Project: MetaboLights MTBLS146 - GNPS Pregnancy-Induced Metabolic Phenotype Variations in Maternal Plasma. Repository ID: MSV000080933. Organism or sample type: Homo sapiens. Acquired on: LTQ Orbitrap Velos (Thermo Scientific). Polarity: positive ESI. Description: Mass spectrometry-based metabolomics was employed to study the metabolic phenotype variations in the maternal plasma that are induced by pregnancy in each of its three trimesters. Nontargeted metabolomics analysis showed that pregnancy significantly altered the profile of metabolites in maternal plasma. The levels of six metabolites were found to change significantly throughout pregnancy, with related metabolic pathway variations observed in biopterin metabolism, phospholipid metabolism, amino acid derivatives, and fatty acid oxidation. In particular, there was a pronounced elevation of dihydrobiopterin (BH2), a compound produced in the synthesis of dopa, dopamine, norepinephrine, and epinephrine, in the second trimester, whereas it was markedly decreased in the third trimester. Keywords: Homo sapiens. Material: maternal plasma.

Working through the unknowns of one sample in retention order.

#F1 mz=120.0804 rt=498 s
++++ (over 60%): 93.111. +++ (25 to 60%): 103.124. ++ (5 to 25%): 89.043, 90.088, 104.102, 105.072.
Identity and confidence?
Tentative composition C8H10N+. This scan alone may not settle the call. Much of the strong signal is not assigned to this ion.

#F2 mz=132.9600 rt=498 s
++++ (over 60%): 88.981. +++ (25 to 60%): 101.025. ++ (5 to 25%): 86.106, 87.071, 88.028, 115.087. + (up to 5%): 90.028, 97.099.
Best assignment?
Likely inorganic or metal-containing ion. This scan alone may not settle the call. Estimated probability 0.78.

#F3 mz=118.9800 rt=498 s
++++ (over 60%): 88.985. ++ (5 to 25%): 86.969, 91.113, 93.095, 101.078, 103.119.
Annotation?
Likely inorganic or metal-containing ion. This scan alone may not settle the call. Estimated probability 0.78.

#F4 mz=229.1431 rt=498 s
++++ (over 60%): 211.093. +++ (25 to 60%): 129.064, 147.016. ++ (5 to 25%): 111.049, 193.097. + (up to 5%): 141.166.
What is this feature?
Tentative composition C12H21O4+. This scan alone may not settle the call. Much of the strong signal is not assigned to this ion.

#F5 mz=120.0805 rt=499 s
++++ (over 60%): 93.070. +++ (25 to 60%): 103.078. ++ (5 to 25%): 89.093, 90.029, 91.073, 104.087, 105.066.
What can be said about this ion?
Tentative composition C8H10N+. Much of the strong signal is not assigned to this ion.

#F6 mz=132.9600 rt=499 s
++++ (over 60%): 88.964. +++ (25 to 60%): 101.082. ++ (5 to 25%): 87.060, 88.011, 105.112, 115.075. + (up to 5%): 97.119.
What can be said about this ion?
Likely inorganic or metal-containing ion. This scan alone may not settle the call. Estimated probability 0.78.

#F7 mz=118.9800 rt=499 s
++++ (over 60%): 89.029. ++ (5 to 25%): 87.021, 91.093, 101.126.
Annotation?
Likely inorganic or metal-containing ion. This scan alone may not settle the call. Estimated probability 0.78.

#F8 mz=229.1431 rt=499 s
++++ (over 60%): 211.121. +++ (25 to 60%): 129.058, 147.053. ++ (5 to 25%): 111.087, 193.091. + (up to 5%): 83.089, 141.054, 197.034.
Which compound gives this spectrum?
Ion formula C12H21O4+; adduct and structure open. This scan alone may not settle the call. Much of the strong signal is not assigned to this ion.

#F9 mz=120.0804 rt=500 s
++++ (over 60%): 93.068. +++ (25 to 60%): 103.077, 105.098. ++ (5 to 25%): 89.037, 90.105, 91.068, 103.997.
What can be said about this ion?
Tentative composition C8H10N+. This scan alone may not settle the call. Much of the strong signal is not assigned to this ion.

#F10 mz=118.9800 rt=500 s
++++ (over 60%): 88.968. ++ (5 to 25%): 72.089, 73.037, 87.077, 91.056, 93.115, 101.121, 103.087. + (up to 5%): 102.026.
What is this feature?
Likely inorganic or metal-containing ion. This scan alone may not settle the call. Estimated probability 0.78.

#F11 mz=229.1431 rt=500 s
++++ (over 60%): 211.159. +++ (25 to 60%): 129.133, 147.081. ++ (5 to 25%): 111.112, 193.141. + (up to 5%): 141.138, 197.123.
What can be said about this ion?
Tentative composition C12H21O4+. This scan alone may not settle the call. Much of the strong signal is not assigned to this ion.

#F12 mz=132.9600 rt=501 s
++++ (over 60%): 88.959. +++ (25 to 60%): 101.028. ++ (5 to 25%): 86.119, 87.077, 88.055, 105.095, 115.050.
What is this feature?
Likely inorganic or metal-containing ion. This scan alone may not settle the call. Estimated probability 0.78.

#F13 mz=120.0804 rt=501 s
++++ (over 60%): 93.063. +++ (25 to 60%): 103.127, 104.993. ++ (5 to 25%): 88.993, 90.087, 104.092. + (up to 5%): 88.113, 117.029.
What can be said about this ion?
Tentative composition C8H10N+. This scan alone may not settle the call. Much of the strong signal is not assigned to this ion.

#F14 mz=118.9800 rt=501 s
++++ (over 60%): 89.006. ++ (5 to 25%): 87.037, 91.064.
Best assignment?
Likely inorganic or metal-containing ion. This scan alone may not settle the call. Estimated probability 0.78.

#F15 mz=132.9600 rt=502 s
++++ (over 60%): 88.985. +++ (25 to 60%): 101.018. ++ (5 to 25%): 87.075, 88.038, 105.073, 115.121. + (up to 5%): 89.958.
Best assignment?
Likely inorganic or metal-containing ion. This scan alone may not settle the call. Estimated probability 0.78.

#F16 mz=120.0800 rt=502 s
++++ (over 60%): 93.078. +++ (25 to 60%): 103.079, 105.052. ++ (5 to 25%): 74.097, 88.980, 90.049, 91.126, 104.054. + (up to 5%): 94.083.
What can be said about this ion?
Tentative composition C8H10N+. This scan alone may not settle the call. Much of the strong signal is not assigned to this ion.

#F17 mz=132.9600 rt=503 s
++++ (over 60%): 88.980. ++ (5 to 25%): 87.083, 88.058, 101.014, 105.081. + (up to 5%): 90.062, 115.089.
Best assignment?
Likely inorganic or metal-containing ion. This scan alone may not settle the call. Estimated probability 0.78.

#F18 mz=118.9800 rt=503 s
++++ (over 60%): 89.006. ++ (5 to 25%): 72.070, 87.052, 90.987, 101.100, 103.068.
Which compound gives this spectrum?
Likely inorganic or metal-containing ion. This scan alone may not settle the call. Estimated probability 0.78.

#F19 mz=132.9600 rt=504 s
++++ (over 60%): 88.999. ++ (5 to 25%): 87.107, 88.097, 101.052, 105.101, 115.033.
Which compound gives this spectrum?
Likely inorganic or metal-containing ion. This scan alone may not settle the call. Estimated probability 0.78.
